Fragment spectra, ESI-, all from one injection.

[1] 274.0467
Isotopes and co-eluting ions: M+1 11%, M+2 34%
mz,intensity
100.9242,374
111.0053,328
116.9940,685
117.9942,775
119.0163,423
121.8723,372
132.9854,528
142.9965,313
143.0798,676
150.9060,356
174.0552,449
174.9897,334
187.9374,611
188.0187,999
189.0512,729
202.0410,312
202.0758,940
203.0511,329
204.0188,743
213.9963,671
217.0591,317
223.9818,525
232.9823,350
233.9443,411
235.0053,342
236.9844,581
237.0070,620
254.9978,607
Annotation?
By mass alone: 142.9965 C5H3O5-. No confident formula. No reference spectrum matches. tR 28 s. CE 19.

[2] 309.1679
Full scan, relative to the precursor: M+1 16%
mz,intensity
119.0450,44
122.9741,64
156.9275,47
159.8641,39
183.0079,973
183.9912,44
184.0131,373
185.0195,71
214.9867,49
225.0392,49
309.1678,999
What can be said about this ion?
Tentative composition C17H25O5-. Much of the strong signal is not assigned to this ion. tR 85 s. CE 22.

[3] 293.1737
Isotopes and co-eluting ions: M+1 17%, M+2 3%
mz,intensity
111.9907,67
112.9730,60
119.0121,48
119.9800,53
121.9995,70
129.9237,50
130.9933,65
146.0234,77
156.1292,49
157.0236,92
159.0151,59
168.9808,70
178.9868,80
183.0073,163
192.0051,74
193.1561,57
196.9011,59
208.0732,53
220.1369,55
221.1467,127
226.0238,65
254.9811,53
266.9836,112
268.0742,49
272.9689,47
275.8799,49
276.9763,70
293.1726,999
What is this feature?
Tentative composition C17H25O4-. tR 45 s. CE 21.

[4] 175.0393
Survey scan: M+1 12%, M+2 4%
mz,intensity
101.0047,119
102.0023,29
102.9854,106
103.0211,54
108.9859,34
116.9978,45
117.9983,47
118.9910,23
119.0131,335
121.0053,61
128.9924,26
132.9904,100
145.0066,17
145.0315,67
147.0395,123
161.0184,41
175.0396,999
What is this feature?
Tentative composition C10H7O3-. A better scan would help confirm this. tR 53 s. CE 12.

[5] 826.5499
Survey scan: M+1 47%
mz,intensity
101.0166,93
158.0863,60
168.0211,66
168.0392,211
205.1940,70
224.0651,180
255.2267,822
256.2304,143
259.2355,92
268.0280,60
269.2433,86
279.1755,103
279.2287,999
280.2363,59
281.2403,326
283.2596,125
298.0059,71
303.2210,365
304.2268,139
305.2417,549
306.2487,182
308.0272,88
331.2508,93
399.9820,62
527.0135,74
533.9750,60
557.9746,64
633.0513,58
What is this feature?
Ion formula C45H81NO10P-; adduct and structure open. tR 75 s. CE 64.

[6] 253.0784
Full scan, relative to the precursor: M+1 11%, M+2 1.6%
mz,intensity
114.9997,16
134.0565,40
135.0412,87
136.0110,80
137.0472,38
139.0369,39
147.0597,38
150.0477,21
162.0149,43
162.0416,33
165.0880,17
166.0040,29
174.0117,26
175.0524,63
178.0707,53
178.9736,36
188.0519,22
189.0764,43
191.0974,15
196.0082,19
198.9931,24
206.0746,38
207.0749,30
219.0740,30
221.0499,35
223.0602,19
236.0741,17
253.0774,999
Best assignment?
Precursor loses C3H9NO2 to 162.0149. No confident formula. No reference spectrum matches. tR 78 s. CE 18.

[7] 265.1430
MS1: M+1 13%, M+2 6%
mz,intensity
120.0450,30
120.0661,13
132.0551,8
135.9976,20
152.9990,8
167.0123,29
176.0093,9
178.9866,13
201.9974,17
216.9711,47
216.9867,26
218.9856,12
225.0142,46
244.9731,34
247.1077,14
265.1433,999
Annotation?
By mass alone: 132.0551 C7H6N3-. No confident formula. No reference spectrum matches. tR 40 s. CE 19.

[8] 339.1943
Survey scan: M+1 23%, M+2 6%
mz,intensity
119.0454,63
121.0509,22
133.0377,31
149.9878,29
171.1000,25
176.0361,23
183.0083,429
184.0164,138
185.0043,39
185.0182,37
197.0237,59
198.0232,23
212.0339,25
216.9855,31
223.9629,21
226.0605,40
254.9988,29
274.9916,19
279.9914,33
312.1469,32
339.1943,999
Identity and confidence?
Tentative composition C22H27O3-. tR 66 s. CE 25.

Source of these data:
Organism: Homo sapiens
Mass spectrometer: Agilent 6550 QTOF
Preparation in this study: Chloroform-methanol (2:1) extraction split into aqueous and organic fractions, reconstituted in methanol-water with reserpine internal standard; HILIC and RPLC on Agilent 6550 Q-TOF, positive and negative ionization.
Method: HILIC negative mode
Material: follicular fluid
Run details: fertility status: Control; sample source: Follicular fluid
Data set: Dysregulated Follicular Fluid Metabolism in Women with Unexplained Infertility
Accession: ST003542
